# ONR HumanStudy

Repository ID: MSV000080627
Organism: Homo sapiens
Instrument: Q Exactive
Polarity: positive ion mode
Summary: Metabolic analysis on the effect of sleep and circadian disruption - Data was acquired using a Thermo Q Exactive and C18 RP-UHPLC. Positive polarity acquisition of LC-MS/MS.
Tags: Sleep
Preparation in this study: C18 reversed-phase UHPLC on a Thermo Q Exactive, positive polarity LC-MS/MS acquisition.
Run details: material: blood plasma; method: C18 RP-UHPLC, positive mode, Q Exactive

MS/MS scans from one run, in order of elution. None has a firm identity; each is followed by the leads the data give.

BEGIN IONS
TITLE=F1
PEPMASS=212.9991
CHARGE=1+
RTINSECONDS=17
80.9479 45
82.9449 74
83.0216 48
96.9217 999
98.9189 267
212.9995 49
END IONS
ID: Reads as inorganic or metal-containing ion.

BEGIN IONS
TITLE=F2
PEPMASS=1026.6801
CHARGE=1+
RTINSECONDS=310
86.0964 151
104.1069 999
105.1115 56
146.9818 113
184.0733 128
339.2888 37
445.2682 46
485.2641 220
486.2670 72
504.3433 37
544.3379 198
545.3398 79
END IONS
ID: Best ion formula, uncertain: C52H102NO14P2+. Another ion of the same compound would help confirm this.
Annotated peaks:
485.2641 C25H42O7P+
184.0733 C5H15NO4P+
104.1069 C5H14NO+
86.0964 C5H12N+

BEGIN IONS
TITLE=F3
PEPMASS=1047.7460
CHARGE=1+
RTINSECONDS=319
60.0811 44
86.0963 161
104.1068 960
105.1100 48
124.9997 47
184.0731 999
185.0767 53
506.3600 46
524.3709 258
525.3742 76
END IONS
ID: By mass alone: 104.1068 C5H14NO+, 86.0963 C5H12N+. Possible markers: 104.1068 (choline).

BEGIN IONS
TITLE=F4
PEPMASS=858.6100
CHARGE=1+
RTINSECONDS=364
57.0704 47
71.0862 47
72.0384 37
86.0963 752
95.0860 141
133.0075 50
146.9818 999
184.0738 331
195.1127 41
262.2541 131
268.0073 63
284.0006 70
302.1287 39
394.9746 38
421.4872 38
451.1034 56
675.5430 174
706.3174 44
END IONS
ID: By mass alone: 95.0860 C7H11+, 86.0963 C5H12N+.

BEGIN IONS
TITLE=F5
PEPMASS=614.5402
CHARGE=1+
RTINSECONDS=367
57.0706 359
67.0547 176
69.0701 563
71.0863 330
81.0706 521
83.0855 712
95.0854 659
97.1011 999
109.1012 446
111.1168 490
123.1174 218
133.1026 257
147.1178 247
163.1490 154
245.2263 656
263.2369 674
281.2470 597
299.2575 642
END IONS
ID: Best ion formula, uncertain: C36H72NO6+.
Annotated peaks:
299.2575 C18H35O3+
281.2470 C18H33O2+
263.2369 C18H31O+
245.2263 C18H29+
163.1490 C12H19+
123.1174 C9H15+
111.1168 C8H15+
109.1012 C8H13+
97.1011 C7H13+
95.0854 C7H11+
83.0855 C6H11+
81.0706 C6H9+
71.0863 C5H11+
69.0701 C5H9+
67.0547 C5H7+
57.0706 C4H9+

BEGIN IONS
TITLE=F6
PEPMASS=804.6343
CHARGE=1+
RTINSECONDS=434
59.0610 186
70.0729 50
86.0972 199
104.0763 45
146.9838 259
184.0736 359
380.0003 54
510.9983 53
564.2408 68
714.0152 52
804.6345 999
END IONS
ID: By mass alone: 86.0972 C5H12N+, 59.0610 C2H7N2+.

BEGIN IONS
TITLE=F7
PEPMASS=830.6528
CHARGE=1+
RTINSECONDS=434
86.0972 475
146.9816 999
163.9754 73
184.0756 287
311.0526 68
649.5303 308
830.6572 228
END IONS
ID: Best ion formula, uncertain: C48H89NNaO8+. Another ion of the same compound would help confirm this.
Annotated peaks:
830.6572 C48H89NNaO8+ (precursor)
649.5303 C39H71NO6+•
184.0756 C12H10NO+
86.0972 C5H12N+

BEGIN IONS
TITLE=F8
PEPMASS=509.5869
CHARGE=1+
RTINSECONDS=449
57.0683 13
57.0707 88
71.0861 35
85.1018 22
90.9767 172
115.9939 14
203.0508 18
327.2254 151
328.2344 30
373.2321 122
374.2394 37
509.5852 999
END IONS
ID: By mass alone: 85.1018 C6H13+, 71.0861 C5H11+, 57.0707 C4H9+.

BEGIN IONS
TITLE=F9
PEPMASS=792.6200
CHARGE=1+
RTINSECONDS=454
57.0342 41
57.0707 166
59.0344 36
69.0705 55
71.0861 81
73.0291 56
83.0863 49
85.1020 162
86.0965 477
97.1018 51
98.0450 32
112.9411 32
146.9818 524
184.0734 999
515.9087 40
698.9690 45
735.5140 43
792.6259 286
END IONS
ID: By mass alone: 97.1018 C7H13+, 86.0965 C5H12N+, 85.1020 C6H13+, 73.0291 C3H5O2+, 71.0861 C5H11+, 69.0705 C5H9+, 57.0707 C4H9+.
